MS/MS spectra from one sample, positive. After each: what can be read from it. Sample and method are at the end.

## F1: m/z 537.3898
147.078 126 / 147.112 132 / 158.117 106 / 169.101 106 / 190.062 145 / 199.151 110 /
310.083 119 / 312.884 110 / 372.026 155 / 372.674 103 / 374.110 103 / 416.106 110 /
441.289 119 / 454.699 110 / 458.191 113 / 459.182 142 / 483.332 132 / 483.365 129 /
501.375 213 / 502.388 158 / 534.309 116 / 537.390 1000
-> The ion is C30H53N2O6+. A better scan would help confirm this. Elutes at 3.7 min.

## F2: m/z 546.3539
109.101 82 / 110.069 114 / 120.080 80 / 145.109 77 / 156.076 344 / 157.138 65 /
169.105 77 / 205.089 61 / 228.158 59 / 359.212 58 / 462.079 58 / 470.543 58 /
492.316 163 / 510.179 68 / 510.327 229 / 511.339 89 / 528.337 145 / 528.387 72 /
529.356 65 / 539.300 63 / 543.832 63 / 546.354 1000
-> [M+H]+ of C30H47N3O6; a weak lead is His-CA, CC(CCC(=O)NC(Cc1cnc[nH]1)C(=O)O)C1CCC2C3C(O)CC4CC(O)CCC4(C)C3CC(O)C12C or something close to it. Elutes at 3.7 min.

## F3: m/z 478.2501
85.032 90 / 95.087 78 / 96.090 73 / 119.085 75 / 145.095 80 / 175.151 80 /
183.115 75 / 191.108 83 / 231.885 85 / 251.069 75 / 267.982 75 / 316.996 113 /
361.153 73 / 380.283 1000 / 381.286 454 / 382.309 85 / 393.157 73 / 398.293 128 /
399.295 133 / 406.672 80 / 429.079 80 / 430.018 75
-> Precursor loses SO3 to 398.293. Small ions: 119.085 C9H11+. Formula: undetermined. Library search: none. Elutes at 3.9 min.

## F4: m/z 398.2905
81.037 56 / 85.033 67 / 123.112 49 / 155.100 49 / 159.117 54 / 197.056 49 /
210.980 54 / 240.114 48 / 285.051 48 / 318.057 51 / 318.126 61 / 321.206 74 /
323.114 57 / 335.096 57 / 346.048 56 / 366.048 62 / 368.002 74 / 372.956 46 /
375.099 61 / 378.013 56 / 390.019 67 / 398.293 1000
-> Tentative composition C22H40NO5+. A better scan would help confirm this. Elutes at 3.8 min.

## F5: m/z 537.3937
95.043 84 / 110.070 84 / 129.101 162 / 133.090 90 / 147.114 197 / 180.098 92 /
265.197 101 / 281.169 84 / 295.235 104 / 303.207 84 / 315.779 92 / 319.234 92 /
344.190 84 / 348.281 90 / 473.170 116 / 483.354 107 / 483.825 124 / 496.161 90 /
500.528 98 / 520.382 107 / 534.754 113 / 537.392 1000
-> The ion is C30H53N2O6+. A better scan would help confirm this. Elutes at 3.7 min.

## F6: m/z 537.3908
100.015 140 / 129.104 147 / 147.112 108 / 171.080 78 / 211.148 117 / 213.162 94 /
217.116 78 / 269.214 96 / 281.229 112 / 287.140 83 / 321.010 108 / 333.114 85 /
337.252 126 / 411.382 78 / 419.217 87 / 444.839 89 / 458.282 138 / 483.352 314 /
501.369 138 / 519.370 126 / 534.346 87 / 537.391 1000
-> The ion is C30H53N2O6+. A better scan would help confirm this. Elutes at 3.8 min.

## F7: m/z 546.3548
152.070 22 <C8H10NO2+> / 156.076 187 <C6H10N3O2+> / 186.156 22 / 209.105 21 / 227.139 28 <C11H19N2O3+> / 237.167 34 /
271.143 52 <C16H19N2O2+> / 281.999 22 / 337.251 51 / 338.259 32 <C22H32N3+> / 381.311 21 <C22H41N2O3+> / 419.217 37 <C22H31N2O6+> /
421.235 27 / 465.021 24 / 492.316 114 / 493.271 23 / 493.324 35 <C27H45N2O6+> / 510.330 119 <C30H44N3O4+> /
528.339 51 <C30H46N3O5+> / 543.187 23 / 543.307 37 / 546.355 1000 <C30H48N3O6+ precursor>
-> Likely His-CA, CC(CCC(=O)NC(Cc1cnc[nH]1)C(=O)O)C1CCC2C3C(O)CC4CC(O)CCC4(C)C3CC(O)C12C or a close isomer (C30H47N3O6, [M+H]+). Class: Steroids and steroid derivatives. Elutes at 3.7 min.
Possible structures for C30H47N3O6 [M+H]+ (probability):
0.32 His-CA, CC(CCC(=O)NC(Cc1cnc[nH]1)C(=O)O)C1CCC2C3C(O)CC4CC(O)CCC4(C)C3CC(O)C12C
0.13 CC(CCC(=O)O)C1CCC2C3C(O)CC4CC(NC(Cc5cnc[nH]5)C(=O)O)CCC4(C)C3CC(O)C12C
0.10 CC(CCC(=O)c1ncc(CC(N)C(=O)O)[nH]1)C1CCC2C3C(O)CC4CC(O)CCC4(C)C3CC(O)C12C
0.45 none of these

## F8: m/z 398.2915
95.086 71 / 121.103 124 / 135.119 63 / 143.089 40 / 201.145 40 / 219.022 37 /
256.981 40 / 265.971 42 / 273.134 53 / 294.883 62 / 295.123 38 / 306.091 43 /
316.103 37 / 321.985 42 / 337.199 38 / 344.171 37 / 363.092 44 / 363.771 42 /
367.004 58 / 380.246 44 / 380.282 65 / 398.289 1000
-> Tentative composition C22H40NO5+. Elutes at 3.8 min.

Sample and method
Organism or sample type: Homo sapiens
Acquired on: impact
Preparation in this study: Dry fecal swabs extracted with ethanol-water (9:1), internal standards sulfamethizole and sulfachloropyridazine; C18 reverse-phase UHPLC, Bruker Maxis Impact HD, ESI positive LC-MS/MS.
This injection: method: C18 reverse phase, ESI positive, Maxis Impact HD; time: day 0; material: feces; clinical group: healthy; extract: ethanol-water (9:1)
Project: Malawi Legume Study
Tags: Stool, metabolomics
Accession: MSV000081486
